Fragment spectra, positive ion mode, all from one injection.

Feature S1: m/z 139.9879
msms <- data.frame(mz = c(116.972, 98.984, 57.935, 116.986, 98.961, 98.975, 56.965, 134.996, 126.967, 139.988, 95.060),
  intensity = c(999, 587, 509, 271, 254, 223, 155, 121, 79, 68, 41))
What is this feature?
Reads as inorganic or metal-containing ion. (p = 0.80) The spectrum may be mixed. tR 9.7 min. CE 35.

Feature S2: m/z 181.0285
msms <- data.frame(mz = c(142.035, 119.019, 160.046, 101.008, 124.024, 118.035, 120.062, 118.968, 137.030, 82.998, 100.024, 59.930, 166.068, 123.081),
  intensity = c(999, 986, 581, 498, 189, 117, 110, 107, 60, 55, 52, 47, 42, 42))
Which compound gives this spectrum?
Reads as inorganic or metal-containing ion. A better scan would help confirm this. (p = 0.78). tR 9.7 min. CE 35.

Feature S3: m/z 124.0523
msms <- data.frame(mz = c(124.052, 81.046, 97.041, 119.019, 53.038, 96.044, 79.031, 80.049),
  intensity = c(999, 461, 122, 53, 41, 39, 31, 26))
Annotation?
Mass differences fit HNCO to 81.046. By mass alone: 96.044 C5H6NO+, 80.049 C5H6N+, 53.038 C4H5+. No formula scored well. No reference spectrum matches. The spectrum may be mixed. tR 9.8 min. CE 35.

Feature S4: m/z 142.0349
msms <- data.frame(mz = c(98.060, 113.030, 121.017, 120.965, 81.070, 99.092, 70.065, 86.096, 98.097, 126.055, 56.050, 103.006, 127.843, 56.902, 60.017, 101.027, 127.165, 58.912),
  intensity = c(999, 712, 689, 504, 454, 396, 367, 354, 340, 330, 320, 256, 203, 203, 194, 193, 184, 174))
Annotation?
No formula scored well. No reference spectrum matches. tR 9.8 min. CE 35.

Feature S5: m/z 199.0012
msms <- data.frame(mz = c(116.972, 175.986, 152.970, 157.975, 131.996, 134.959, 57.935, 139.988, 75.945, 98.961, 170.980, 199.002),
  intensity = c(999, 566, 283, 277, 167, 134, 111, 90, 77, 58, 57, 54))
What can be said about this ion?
Reads as inorganic or metal-containing ion. (p = 0.80). tR 9.8 min. CE 35.

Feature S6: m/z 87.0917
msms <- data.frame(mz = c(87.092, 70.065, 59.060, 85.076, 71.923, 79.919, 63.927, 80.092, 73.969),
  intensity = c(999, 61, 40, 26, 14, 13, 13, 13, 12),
  label = c("C4H11N2+ (precursor)", "C4H8N+", "C2H7N2+", NA, NA, NA, NA, NA, NA))
Best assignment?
Likely Piperazine, C1CNCCN1 (C4H10N2, [M+H]+). (p = 0.78). tR 9.8 min. CE 35.
Structure candidates for C4H10N2 [M+H]+, most likely first: Piperazine, C1CNCCN1: 78% | not listed: 22%

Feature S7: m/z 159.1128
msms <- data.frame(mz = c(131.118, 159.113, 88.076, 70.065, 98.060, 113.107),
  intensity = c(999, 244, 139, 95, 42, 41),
  label = c("C6H15N2O+", "C7H15N2O2+ (precursor)", "C4H10NO+", "C4H8N+", "C5H8NO+", "C6H13N2+"))
Identity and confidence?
Likely 4-(2-hydroxyethyl)piperazine-1-carbaldehyde, O=CN1CCN(CCO)CC1 (C7H14N2O2, [M+H]+). Class: Diazinanes. (p = 0.74). tR 9.8 min. CE 35.
Structure candidates for C7H14N2O2 [M+H]+, most likely first: 4-(2-hydroxyethyl)piperazine-1-carbaldehyde, O=CN1CCN(CCO)CC1: 74% | 1-(2-hydroxyethyl)-3-methylpiperazin-2-one, CC1NCCN(CCO)C1=O: 3% | not listed: 23%

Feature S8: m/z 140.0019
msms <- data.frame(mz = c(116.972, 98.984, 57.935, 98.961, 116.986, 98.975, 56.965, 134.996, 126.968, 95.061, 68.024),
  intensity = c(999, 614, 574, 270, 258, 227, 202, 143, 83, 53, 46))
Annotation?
Reads as inorganic or metal-containing ion. (p = 0.80). tR 9.8 min. CE 35.

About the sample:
Sample origin: Homo sapiens
Instrument: Thermo Orbitrap Fusion Lumos Tribrid
Method: HILIC positive mode
Material: pre-infusion CD19 CAR-T cells
Clinical group: leukemia
Sample: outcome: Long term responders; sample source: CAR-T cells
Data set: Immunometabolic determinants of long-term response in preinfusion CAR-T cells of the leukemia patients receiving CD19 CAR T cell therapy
